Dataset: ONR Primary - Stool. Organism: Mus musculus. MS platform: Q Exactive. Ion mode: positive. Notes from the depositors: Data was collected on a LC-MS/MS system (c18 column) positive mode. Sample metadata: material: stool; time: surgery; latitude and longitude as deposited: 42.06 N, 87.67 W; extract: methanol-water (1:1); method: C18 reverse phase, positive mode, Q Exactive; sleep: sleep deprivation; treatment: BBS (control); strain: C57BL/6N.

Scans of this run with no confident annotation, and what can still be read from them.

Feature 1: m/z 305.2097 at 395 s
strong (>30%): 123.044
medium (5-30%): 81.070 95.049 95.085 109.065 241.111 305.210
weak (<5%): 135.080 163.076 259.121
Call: Ion formula probably C19H29O3+.
Peak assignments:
81.070 C6H9+
95.049 C6H7O+
95.085 C7H11+
109.065 C7H9O+
123.044 C7H7O2+
135.080 C9H11O+
163.076 C10H11O2+
305.210 C19H29O3+ (precursor)

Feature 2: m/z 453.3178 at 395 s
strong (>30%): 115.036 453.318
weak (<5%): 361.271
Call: Likely formula C24H46O6 ([M+Na]+, ion C24H46NaO6+).
Peak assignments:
115.036 C3H8NaO3+
361.271 C21H38NaO3+ loss of C3H8O3
453.318 C24H46NaO6+ (precursor)

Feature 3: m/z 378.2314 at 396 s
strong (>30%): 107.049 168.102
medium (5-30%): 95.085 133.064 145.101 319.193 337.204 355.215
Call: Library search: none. Ranked ion formulas (unconfirmed): C18H36NO5S+ 0.13. By mass alone: 145.101 C11H13+, 107.049 C7H7O+, 95.085 C7H11+.

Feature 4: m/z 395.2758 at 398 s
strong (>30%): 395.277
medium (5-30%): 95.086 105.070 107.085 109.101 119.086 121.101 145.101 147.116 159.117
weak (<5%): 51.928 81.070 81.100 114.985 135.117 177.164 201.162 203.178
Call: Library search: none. Ranked ion formulas (unconfirmed): C21H40NaO5+ 0.15. By mass alone: 159.117 C12H15+, 147.116 C11H15+, 145.101 C11H13+, 135.117 C10H15+, 121.101 C9H13+, 119.086 C9H11+, 109.101 C8H13+, 107.085 C8H11+, 105.070 C8H9+, 95.086 C7H11+, 81.070 C6H9+.

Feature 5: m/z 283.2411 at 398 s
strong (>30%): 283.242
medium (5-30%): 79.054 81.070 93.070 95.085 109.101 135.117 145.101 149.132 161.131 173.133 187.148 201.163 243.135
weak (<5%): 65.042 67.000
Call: Ion formula probably C21H31+.
Peak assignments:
79.054 C6H7+
81.070 C6H9+
93.070 C7H9+
95.085 C7H11+
109.101 C8H13+
135.117 C10H15+
145.101 C11H13+
149.132 C11H17+
161.131 C12H17+
173.133 C13H17+
187.148 C14H19+ loss of C7H12
201.163 C15H21+ loss of C6H10
283.242 C21H31+ (precursor)

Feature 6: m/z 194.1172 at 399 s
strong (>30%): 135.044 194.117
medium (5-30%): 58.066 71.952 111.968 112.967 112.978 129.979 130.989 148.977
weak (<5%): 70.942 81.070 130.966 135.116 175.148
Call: Likely formula C11H16NO2 ([M]+, ion C11H16NO2+).
Peak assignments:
58.066 C3H8N+
81.070 C6H9+
135.044 C8H7O2+ loss of C3H9N
135.116 C10H15+ loss of CHNO2
194.117 C11H16NO2+ (precursor)
Chance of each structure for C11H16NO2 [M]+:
(4-carboxyphenyl)methyl-trimethylazanium, C[N+](C)(C)Cc1ccc(C(=O)O)cc1: 0.48
(3-carboxyphenyl)methyl-trimethylazanium, C[N+](C)(C)Cc1cccc(C(=O)O)c1: 0.03
not listed: 0.49

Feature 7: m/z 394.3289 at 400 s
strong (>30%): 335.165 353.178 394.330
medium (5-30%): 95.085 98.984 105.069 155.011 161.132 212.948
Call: Ion formula probably C24H44NO3+. A better scan would help confirm this.

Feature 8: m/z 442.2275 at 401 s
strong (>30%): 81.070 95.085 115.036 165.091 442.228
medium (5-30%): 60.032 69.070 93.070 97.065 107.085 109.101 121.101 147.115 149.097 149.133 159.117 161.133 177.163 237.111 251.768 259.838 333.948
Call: Tentatively COCC(Cc1ccc(OC)c(OC)c1)C(COC)Cc1ccc(OC)c(OC)c1 or a related isomer (C24H34O6, [M+Na]+). What was isolated is the M+1 isotope of that ion.

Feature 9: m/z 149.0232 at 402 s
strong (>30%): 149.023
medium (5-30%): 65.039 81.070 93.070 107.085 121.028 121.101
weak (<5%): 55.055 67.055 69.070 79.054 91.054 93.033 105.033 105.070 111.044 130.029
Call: Ion formula C8H5O3+; adduct and structure open.

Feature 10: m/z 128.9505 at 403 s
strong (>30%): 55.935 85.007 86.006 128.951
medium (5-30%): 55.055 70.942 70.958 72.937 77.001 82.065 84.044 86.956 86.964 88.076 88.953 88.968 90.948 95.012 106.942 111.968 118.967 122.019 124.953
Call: Likely inorganic or metal-containing ion.

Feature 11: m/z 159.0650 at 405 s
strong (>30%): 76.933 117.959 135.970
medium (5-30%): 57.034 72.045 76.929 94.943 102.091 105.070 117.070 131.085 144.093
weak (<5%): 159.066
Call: Likely inorganic or metal-containing ion.

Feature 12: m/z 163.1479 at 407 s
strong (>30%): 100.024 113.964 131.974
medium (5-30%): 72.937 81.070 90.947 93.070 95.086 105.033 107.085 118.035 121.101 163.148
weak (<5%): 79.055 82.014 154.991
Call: Ion formula probably C12H19+. Much of the strong signal is not assigned to this ion.

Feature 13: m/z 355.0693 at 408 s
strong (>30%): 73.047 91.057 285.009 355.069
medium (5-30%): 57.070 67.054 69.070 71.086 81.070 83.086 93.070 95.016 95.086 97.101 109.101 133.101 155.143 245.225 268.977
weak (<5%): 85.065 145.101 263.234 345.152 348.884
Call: Likely metal adduct ion.

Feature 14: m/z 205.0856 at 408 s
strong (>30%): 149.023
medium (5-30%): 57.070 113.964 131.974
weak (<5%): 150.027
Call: Likely Monobutyl phthalate, CCCCOC(=O)c1ccccc1C(=O)O (C12H14O4, [M+H-H2O]+).
Peak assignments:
57.070 C4H9+ (piece *CCCC)
149.023 C8H5O3+ (piece *C(=O)c1ccccc1C(=O)O)
Chance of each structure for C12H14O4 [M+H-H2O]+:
Monobutyl phthalate, CCCCOC(=O)c1ccccc1C(=O)O: 0.74
not listed: 0.26

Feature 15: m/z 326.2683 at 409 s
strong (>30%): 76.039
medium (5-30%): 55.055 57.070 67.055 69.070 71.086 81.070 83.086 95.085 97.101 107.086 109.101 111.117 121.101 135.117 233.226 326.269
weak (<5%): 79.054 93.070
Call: Likely the lipid FA 17:1 amide of glycine (C19H35NO3, [M+H]+).
Peak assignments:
55.055 C4H7+
57.070 C4H9+
67.055 C5H7+
69.070 C5H9+
71.086 C5H11+
76.039 C2H6NO2+
79.054 C6H7+
81.070 C6H9+
83.086 C6H11+
93.070 C7H9+
95.085 C7H11+
97.101 C7H13+
107.086 C8H11+
109.101 C8H13+
111.117 C8H15+
121.101 C9H13+
135.117 C10H15+
233.226 C17H29+ loss of C2H7NO3
326.269 C19H36NO3+ (precursor)

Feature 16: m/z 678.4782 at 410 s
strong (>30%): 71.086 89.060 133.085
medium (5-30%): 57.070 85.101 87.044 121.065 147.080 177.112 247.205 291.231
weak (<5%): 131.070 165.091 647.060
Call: Tentatively CC(C)CCCCCCc1ccc(OCCOCCOCCOCCOCCOCCOCCOCCOCCOCCO)cc1 or a related isomer (C35H64O11, [M+NH4]+).
Peak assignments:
57.070 C4H9+
71.086 C5H11+
85.101 C6H13+
87.044 C4H7O2+
89.060 C4H9O2+
121.065 C8H9O+
131.070 C6H11O3+
133.085 C6H13O3+
147.080 C10H11O+
165.091 C10H13O2+
177.112 C8H17O4+
247.205 C17H27O+
291.231 C19H31O2+
Chance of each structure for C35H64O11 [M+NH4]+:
CCCCCCCCCc1ccc(OCCOCCOCCOCCOCCOCCOCCOCCOCCOCCO)cc1: 0.29
CCCCCCC(C)(C)c1ccc(OCCOCCOCCOCCOCCOCCOCCOCCOCCOCCO)cc1: 0.14
CC(C)C(C)CC(C)(C)c1ccc(OCCOCCOCCOCCOCCOCCOCCOCCOCCOCCO)cc1: 0.06
CC(C)CCCCCCc1ccc(OCCOCCOCCOCCOCCOCCOCCOCCOCCOCCO)cc1: 0.03
not listed: 0.48
